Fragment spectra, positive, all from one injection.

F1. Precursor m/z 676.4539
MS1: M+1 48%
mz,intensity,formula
676.4546,34,C35H67NO9P+ precursor
184.0733,100,C5H15NO4P+
Result: Ion formula probably C35H67NO9P+. Likely class: Glycerophospholipids. Confidence 0.82. tR 4.9 min. Energy setting: 23.

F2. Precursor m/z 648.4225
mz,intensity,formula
648.4210,41,C33H63NO9P+ precursor
512.2734,6,
488.7333,4,
456.2527,5,
389.4630,5,
335.2819,4,
320.1394,4,
275.9544,4,
228.9652,9,
184.0733,100,C5H15NO4P+
Result: Ion formula probably C33H63NO9P+. This scan alone may not settle the call. Confidence 0.72. tR 4.9 min. Energy setting: 23.

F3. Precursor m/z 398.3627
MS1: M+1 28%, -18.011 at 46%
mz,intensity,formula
398.3634,100,C24H48NO3+ precursor
380.3521,58,C24H46NO2+
351.1539,5,
323.2943,9,C21H39O2+
228.9669,9,
134.1175,70,C6H16NO2+
127.1116,9,C8H15O+
116.1069,45,C6H14NO+
98.0966,6,C6H12N+
93.1197,5,
Result: Tentatively the lipid FA 18:1 amide of diisopropanolamine (C24H47NO3, [M+H]+). Confidence 0.62. tR 4.9 min. Energy setting: 23.

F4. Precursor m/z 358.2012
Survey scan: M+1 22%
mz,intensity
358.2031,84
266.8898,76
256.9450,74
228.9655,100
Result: Ion formula probably C21H28NO4+. tR 4.9 min. Energy setting: 23.

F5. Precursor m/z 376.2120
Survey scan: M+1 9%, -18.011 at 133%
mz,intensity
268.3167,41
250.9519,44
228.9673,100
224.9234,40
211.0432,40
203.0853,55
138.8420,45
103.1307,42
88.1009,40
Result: Ion formula probably C21H30NO5+. This scan alone may not settle the call. tR 4.9 min. Energy setting: 23.

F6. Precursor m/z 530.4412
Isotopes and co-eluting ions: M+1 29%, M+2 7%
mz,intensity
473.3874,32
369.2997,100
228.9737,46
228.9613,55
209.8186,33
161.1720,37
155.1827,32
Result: Ion formula probably C30H60NO6+. tR 5.0 min. Energy setting: 23.

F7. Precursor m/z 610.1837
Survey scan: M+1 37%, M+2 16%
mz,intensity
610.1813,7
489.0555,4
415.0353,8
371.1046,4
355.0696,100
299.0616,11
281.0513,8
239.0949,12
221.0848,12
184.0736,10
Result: Reads as siloxane background ion. Confidence 0.95. tR 5.0 min. Energy setting: 23.

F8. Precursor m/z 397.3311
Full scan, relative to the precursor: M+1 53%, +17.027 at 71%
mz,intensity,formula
397.3307,100,C24H45O4+ precursor
357.7336,2,
155.1431,12,C10H19O+
140.9876,2,
127.1116,10,C8H15O+
107.1257,2,
99.0800,2,C6H11O+
81.0698,7,C6H9+
71.0855,3,C5H11+
57.0698,8,C4H9+
Result: The ion is C24H45O4+. Confidence 0.99. tR 5.0 min. Energy setting: 23.
Possible structures for C24H46O5 [M+H-H2O]+ (probability): [2-(hydroxymethyl)-2-(octanoyloxymethyl)butyl] decanoate, CCCCCCCCCC(=O)OCC(CC)(CO)COC(=O)CCCCCCC (18%); none of these (82%)

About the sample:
Organism or sample type: Homo sapiens
MS platform: Thermo Orbitrap Exploris 240
Study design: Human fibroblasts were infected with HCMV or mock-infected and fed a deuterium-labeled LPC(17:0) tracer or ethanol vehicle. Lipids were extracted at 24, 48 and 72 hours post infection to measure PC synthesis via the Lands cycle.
This injection: strain: HFF-hTERT fibroblasts; material: cultured fibroblast cells; time: 24 hours post infection; treatment: mock infection; infection status: Uninfected
Title: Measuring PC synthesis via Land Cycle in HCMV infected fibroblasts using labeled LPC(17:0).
